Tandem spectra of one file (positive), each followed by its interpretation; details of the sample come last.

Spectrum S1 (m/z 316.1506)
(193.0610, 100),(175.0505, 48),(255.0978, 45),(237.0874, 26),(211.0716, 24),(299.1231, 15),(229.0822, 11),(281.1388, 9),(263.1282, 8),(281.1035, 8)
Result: Ion formula C13H22N3O6+; adduct and structure open. Observed at 3.5 min.

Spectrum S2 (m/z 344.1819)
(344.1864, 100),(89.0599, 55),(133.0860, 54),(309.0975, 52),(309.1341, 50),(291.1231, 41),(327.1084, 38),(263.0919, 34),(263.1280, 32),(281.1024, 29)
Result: Fragments with one fitting formula: 133.0860 C6H13O3+, 89.0599 C4H9O2+. Possible markers: 133.0860 (polyethylene glycol unit), 89.0599 (polyethylene glycol unit). Observed at 3.5 min.

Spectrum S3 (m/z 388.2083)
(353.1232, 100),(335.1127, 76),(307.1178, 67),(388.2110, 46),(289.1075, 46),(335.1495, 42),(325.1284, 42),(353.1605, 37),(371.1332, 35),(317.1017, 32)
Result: Unassigned. Observed at 3.9 min.

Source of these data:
Source given for the study: environmental samples
MS platform: Q Exactive
Preparation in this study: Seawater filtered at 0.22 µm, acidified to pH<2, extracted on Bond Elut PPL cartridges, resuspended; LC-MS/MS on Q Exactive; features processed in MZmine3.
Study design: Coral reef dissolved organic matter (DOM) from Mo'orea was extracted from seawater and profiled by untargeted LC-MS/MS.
Material: seawater DOM (PPL extract)
Setting: coral reef, Mo'orea
Method: Q Exactive LC-MS/MS, PPL extract
Title: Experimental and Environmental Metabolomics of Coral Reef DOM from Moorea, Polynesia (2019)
